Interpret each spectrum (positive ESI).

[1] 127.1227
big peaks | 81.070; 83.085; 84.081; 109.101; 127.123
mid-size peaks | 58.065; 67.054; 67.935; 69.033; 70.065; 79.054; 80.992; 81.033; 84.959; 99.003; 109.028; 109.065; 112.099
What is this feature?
Composition C7H15N2+; not identified further. Retention time: 1.9 min.

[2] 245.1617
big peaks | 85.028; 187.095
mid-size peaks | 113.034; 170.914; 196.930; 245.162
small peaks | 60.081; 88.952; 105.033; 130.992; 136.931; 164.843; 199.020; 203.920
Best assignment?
Best ion formula, uncertain: C13H22N2NaO+. This ion alone may not settle the call. Some main peaks are unassigned, so the spectrum may be mixed. Retention time: 2.0 min.

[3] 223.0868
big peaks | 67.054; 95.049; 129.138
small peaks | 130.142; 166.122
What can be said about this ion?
Fragments with one fitting formula: 95.049 C6H7O+, 67.054 C5H7+. Formula: undetermined. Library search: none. Retention time: 2.0 min.

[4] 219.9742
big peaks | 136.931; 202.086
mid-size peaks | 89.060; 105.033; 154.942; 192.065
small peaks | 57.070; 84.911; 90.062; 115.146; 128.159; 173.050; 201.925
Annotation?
Formula: undetermined. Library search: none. Retention time: 2.0 min.

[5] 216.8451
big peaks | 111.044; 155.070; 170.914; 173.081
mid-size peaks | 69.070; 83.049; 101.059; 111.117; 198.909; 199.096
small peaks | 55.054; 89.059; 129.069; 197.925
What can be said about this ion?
Formula: undetermined. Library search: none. Retention time: 2.0 min.

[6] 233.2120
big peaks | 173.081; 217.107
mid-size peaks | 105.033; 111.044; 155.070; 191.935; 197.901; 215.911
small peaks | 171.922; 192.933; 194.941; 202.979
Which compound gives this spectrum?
Formula: undetermined. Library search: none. Retention time: 2.0 min.

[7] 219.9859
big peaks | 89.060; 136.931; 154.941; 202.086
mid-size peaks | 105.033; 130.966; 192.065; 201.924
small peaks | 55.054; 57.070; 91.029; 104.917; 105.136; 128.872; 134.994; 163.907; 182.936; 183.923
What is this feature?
Formula: undetermined. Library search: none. Retention time: 2.0 min.

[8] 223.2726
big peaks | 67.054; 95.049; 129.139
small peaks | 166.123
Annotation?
Formula: undetermined. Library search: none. Retention time: 2.0 min.

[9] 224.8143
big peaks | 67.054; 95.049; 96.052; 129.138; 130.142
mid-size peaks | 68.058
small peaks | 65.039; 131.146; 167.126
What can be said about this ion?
Formula: undetermined. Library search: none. Retention time: 2.0 min.

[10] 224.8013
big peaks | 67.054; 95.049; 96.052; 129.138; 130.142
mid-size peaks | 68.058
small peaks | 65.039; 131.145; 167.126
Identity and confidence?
Formula: undetermined. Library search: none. Retention time: 2.0 min.

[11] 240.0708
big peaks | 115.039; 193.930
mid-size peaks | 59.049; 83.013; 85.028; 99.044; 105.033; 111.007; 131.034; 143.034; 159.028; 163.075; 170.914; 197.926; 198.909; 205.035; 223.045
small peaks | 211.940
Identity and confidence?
Composition C7H14NO8+; not identified further. A better scan would help confirm this. Retention time: 2.0 min.

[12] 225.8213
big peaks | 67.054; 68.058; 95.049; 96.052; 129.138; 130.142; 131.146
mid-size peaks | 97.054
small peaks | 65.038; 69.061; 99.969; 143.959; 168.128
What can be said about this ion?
Formula: undetermined. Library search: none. Retention time: 2.0 min.

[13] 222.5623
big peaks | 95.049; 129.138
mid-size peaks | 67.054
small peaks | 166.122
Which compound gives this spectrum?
Formula: undetermined. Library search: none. Retention time: 2.1 min.

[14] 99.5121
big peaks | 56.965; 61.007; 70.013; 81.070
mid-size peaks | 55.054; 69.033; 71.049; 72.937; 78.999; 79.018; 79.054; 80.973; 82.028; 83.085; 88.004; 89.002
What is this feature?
Formula: undetermined. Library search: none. Retention time: 2.1 min.

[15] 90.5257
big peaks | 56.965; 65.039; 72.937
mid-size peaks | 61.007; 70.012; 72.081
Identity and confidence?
Formula: undetermined. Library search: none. Retention time: 2.1 min.

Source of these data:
The study covers: Aspergillaceae sp., Meruliaceae sp.
Acquired on: Q Exactive Plus
Study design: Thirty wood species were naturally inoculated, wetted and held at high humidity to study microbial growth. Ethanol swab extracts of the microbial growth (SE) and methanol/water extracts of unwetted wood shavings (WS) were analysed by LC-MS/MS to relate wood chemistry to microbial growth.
Extract: ethanol swab extract
Material: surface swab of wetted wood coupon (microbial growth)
Method: reverse phase LC-MS/MS, Q Exactive Plus
Title: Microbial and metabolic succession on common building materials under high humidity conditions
